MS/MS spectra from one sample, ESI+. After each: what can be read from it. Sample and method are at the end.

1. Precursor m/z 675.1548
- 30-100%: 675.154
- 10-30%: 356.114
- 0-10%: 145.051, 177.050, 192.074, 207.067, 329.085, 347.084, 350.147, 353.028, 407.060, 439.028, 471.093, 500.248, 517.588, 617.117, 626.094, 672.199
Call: Likely formula C29H32O17 ([M+Na]+, ion C29H32NaO17+). A better scan would help confirm this. tR 3.0 min.
Annotated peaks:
207.067 = C11H11O4+
439.028 = C19H12NaO11+
675.154 = C29H32NaO17+ (precursor)
Chance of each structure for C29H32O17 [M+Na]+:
18% COc1cc(-c2oc3c(OC)c(O)cc(O)c3c(=O)c2OC2OC(COC(=O)CC(C)(O)CC(=O)O)C(O)C(O)C2O)ccc1O
82% none of these

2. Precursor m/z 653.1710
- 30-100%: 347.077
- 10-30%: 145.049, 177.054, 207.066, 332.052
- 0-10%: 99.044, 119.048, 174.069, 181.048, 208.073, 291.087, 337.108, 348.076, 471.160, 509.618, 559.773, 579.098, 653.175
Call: Likely formula C29H32O17 ([M+H]+, ion C29H33O17+). tR 3.1 min.
Annotated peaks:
99.044 = C5H7O2+
119.048 = C8H7O+
145.049 = C6H9O4+
177.054 = C10H9O3+
181.048 = C9H9O4+
207.066 = C11H11O4+
291.087 = C15H15O6+
337.108 = C20H17O5+
347.077 = C17H15O8+
579.098 = C25H23O16+ (C4H10O lost)
653.175 = C29H33O17+ (precursor)

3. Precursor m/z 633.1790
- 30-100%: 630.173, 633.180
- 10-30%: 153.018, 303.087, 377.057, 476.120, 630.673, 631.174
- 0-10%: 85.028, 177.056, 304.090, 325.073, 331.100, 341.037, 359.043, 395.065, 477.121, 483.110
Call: The ion is C28H34NaO15+. tR 2.8 min.
Annotated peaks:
85.028 = C4H5O2+
153.018 = C7H5O4+
177.056 = C10H9O3+
303.087 = C16H15O6+
377.057 = C10H17O15+
633.180 = C28H34NaO15+ (precursor)

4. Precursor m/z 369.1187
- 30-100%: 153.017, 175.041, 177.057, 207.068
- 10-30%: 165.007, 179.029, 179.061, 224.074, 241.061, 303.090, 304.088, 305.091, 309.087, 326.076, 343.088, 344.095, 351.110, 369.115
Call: Ion formula probably C17H21O9+. A better scan would help confirm this. Much of the strong signal is not assigned to this ion. tR 2.8 min.

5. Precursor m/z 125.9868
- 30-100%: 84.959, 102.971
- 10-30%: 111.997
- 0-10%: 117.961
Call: Probably not a sample metabolite as such: calcium adduct ion, CaC3H4NO2+. tR 2.7 min.

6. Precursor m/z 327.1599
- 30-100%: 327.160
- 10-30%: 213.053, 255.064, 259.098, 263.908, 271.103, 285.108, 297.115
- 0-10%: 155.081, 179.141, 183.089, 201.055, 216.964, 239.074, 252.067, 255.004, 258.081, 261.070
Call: Mass differences fit C5H8 to 259.098. tR 2.7 min.

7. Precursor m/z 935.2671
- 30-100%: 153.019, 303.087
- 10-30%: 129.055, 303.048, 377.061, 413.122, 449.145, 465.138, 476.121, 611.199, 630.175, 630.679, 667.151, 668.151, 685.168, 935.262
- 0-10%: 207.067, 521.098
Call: Likely formula C39H50O26 ([M+H]+, ion C39H51O26+). tR 2.8 min.
Annotated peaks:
129.055 = C6H9O3+
153.019 = C7H5O4+
207.067 = C11H11O4+
303.048 = C15H11O7+
303.087 = C16H15O6+
413.122 = C22H21O8+
449.145 = C22H25O10+
465.138 = C22H25O11+
521.098 = C16H25O19+
685.168 = C22H37O24+
935.262 = C39H51O26+ (precursor)

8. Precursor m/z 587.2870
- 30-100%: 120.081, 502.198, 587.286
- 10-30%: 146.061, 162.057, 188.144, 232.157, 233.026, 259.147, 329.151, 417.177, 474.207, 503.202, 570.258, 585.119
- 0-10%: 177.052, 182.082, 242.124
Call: Likely formula C33H38N4O6 ([M+H]+, ion C33H39N4O6+). tR 3.0 min.
Annotated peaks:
120.081 = C8H10N+
146.061 = C9H8NO+
182.082 = C9H12NO3+
188.144 = C13H18N+
259.147 = C20H19+
474.207 = C32H28NO3+
502.198 = C28H28N3O6+ (C5H11N lost)
570.258 = C33H36N3O6+ (NH3 lost)
587.286 = C33H39N4O6+ (precursor)

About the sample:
Source: Citrus sinensis
MS platform: maXis 4G
Preparation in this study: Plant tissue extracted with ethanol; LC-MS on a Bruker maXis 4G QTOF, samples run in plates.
Sample: hlb disease rating: 4.5; genotype: rootstock: Sour Orange; material: Budwood; strain: Parson Brown; health: Sick
Study: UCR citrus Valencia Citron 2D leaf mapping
